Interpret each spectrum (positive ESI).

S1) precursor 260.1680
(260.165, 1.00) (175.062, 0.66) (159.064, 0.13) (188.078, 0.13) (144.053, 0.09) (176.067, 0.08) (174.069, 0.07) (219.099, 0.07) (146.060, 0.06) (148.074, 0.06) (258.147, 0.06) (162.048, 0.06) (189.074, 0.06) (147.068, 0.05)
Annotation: Probably not a sample metabolite as such: calcium adduct ion, CaC15H26N+. Observed at 8.5 min.

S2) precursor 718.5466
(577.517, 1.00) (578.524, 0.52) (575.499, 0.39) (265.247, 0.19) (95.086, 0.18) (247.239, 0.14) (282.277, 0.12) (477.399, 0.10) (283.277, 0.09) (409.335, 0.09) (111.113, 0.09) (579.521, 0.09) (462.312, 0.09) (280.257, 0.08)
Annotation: Best ion formula, uncertain: C39H77NO8P+. This scan alone may not settle the call. Observed at 8.6 min.
Assigned peaks: 578.524 = C33H73NO4P+; 577.517 = C37H69O4+; 477.399 = C30H53O4+; 409.335 = C25H45O4+; 282.277 = C18H36NO+; 95.086 = C7H11+

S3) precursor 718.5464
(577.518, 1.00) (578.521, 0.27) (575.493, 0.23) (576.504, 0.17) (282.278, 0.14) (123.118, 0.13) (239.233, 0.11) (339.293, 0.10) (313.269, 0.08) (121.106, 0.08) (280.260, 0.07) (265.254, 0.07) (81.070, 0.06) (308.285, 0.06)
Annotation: Best ion formula, uncertain: C39H77NO8P+. Class: Glycerophospholipids. This scan alone may not settle the call. Observed at 8.7 min.
Assigned peaks: 577.518 = C37H69O4+; 282.278 = C18H36NO+; 265.254 = C18H33O+; 123.118 = C9H15+; 81.070 = C6H9+

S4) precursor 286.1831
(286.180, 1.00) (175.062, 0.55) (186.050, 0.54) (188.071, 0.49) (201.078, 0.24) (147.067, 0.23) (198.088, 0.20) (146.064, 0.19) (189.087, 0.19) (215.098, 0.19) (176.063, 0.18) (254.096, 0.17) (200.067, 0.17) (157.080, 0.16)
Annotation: [M+H]+ of C18H23NO2; best candidate, uncertain: 1-hydroxy-2-(non-1-en-1-yl)quinolin-4-one, CCCCCCCC=Cc1cc(=O)c2ccccc2n1O. Much of the strong signal is not assigned to this ion. Observed at 8.6 min.

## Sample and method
Organism: Pseudomonas aeruginosa
MS platform: microTOF LC
Extract: ethyl acetate/methanol
Strain: PA14
Genotype: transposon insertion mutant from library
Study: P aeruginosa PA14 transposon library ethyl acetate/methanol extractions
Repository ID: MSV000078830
